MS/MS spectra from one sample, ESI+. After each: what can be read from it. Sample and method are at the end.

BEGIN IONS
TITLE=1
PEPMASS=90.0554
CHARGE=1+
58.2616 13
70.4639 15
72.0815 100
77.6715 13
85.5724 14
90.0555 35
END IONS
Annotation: Ion formula C3H8NO2+; adduct and structure open. A better scan would help confirm this. Some main peaks are unassigned, so the spectrum may be mixed. Retention 9.3 min. Collision energy 35.

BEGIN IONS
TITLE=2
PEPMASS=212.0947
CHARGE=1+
58.0661 1 C3H8N+
72.0815 2 C4H10N+
90.0918 7 C4H12NO+
123.0112 6 C3H7O3S+
168.0689 3 C5H14NO3S+
212.0950 100 C7H18NO4S+ (precursor)
END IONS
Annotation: Ion formula C7H18NO4S+; adduct and structure open. Likely class: Organic sulfonic acids and derivatives. Retention 9.3 min. Collision energy 35.
Candidates for C7H17NO4S [M+H]+, with the chance of each: C[N+](C)(CCO)CCCS(=O)(=O)[O-]: 0.30; none of these: 0.70

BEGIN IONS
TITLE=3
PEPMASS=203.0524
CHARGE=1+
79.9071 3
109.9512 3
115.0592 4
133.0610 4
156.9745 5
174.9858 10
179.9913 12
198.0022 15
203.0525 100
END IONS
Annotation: Best ion formula, uncertain: C6H12NaO6+. Another ion of the same compound would help confirm this. Retention 9.3 min. Collision energy 35.

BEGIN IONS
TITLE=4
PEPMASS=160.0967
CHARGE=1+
52.9723 25
79.9790 29
98.0606 100 C5H8NO+
116.0705 37 C5H10NO2+
144.0657 52 C6H10NO3+
END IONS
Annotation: Ion C7H14NO3+, likely [M+H]+ of C7H13NO3; structure open. Retention 9.4 min. Collision energy 35.
Candidates for C7H13NO3 [M+H]+, with the chance of each: 8-azabicyclo[3.2.1]octane-1,2,7-triol, OC1CCC2CC(O)C1(O)N2: 0.22; 1,4,9-trioxa-8-azaspiro[4.6]undecane, C1CC2(CCON1)OCCO2: 0.05; OC1CC2CCC(C1O)N2O (in silico): 0.03; OC1CC2CC(O)C(N2)C1O (in silico): 0.03; none of these: 0.67

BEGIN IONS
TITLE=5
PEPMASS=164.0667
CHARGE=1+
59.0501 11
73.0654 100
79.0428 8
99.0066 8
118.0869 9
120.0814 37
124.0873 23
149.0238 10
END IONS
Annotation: No confident formula. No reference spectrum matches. The spectrum may be mixed. Retention 9.5 min. Collision energy 35.

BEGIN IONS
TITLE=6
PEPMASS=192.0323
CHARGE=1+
58.9958 3
86.9905 8 C3H3OS+
88.0398 19 C3H6NO2+
100.0220 21 C4H6NS+
105.0009 14 C3H5O2S+
129.0010 4 C5H5O2S+
145.9828 2
146.0270 100 C5H8NO2S+
175.0064 4 C6H7O4S+
192.0319 6 C6H10NO4S+ (precursor)
END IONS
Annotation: [M+H]+ of C6H9NO4S; best candidate, uncertain: 2-methyl-1,3-thiazolidine-2,4-dicarboxylic acid, CC1(C(=O)O)NC(C(=O)O)CS1. Likely class: Carboxylic acids and derivatives. Retention 9.5 min. Collision energy 35.
Candidates for C6H9NO4S [M+H]+, with the chance of each: 2-methyl-1,3-thiazolidine-2,4-dicarboxylic acid, CC1(C(=O)O)NC(C(=O)O)CS1: 0.50; 2-(carboxymethyl)-1,3-thiazolidine-4-carboxylic acid, O=C(O)CC1NC(C(=O)O)CS1: 0.08; 2-methyl-1,3-thiazolidine-2,5-dicarboxylic acid, CC1(C(=O)O)NCC(C(=O)O)S1: 0.05; thiomorpholine-3,5-dicarboxylic acid, O=C(O)C1CSCC(C(=O)O)N1: 0.04; none of these: 0.33

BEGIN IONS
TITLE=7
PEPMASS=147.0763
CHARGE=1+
64.9279 2
73.0656 3
84.0450 73 C4H6NO+
101.0715 8 C4H9N2O+
123.9643 18
130.0499 100 C5H8NO3+
147.0773 7 C5H11N2O3+ (precursor)
END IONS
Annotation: [M+H]+ of C5H10N2O3, probably Glutamine, NC(=O)CCC(N)C(=O)O. Likely class: Carboxylic acids and derivatives. Retention 9.5 min. Collision energy 35.
Candidates for C5H10N2O3 [M+H]+, with the chance of each: Glutamine, NC(=O)CCC(N)C(=O)O: 0.74; none of these: 0.26

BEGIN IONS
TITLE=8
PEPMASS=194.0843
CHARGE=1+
58.0659 1
59.0499 2
71.0736 4
72.0814 59 C4H10N+
86.9906 2
87.0447 10 C4H7O2+
88.9864 1
90.0465 5
102.0281 2
123.0111 30 C3H7O3S+
134.1339 1
135.0439 7
141.0212 4
141.0410 1
147.0302 3
147.0805 19
148.0224 4
148.0339 8
148.1120 2
176.9613 4
194.0845 100 C7H16NO3S+ (precursor)
END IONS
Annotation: Best ion formula, uncertain: C7H16NO3S+. Retention 9.6 min. Collision energy 35.

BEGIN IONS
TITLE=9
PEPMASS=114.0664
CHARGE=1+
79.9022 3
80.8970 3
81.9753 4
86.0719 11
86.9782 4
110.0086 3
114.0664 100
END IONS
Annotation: Best ion formula, uncertain: C4H8N3O+. Retention 9.6 min. Collision energy 35.

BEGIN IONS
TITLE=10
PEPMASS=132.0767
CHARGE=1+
70.9895 3
86.0519 4
86.0608 13
86.0969 27
87.0559 5 C3H7N2O+
90.0554 89 C3H8NO2+
115.0952 7
132.0767 100 C4H10N3O2+ (precursor)
END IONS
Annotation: [M+H]+ of C4H9N3O2; best candidate, uncertain: Creatine, CN(CC(=O)O)C(=N)N. Likely class: Carboxylic acids and derivatives. Retention 9.6 min. Collision energy 35.
Candidates for C4H9N3O2 [M+H]+, with the chance of each: Creatine, CN(CC(=O)O)C(=N)N: 0.68; none of these: 0.32

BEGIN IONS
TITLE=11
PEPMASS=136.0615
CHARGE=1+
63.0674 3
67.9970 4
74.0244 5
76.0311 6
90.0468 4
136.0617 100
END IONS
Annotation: Best ion formula, uncertain: C5H6N5+. Retention 9.7 min. Collision energy 35.

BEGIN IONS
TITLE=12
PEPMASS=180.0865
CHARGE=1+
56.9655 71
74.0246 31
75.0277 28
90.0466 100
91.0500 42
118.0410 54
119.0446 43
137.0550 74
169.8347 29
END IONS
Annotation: Best ion formula, uncertain: C6H14NO5+. A better scan would help confirm this. Some main peaks are unassigned, so the spectrum may be mixed. The spectrum may be mixed. Retention 9.7 min. Collision energy 35.

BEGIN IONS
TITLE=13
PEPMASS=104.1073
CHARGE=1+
58.0658 1 C3H8N+ dimethyliminium
60.0815 9 C3H10N+ protonated trimethylamine
86.0606 1
104.1073 100 C5H14NO+ (precursor)
END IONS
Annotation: [M]+ of C5H14NO, probably Choline, C[N+](C)(C)CCO. Likely class: Organonitrogen compounds. Retention 9.8 min. Collision energy 35.
Candidates for C5H14NO [M]+, with the chance of each: Choline, C[N+](C)(C)CCO: 0.89; none of these: 0.11

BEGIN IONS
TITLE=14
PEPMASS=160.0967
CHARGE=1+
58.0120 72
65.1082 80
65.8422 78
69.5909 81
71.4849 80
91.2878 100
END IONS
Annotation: Best ion formula, uncertain: C7H14NO3+. A better scan would help confirm this. Some main peaks are unassigned, so the spectrum may be mixed. Retention 9.8 min. Collision energy 35.

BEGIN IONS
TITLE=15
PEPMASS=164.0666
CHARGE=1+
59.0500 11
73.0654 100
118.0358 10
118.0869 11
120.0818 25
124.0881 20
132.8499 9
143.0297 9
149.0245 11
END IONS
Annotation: No confident formula. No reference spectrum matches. Retention 9.9 min. Collision energy 35.

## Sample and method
Organism or sample type: Mus musculus
Mass spectrometer: Thermo Q Exactive Orbitrap
Treatment: 13C-glucose infusion of dam for 3 hours
Time: embryonic day 15
Genotype: wild type dam
Health: normal pregnancy (euglycemic)
Material: fetal brain
Sample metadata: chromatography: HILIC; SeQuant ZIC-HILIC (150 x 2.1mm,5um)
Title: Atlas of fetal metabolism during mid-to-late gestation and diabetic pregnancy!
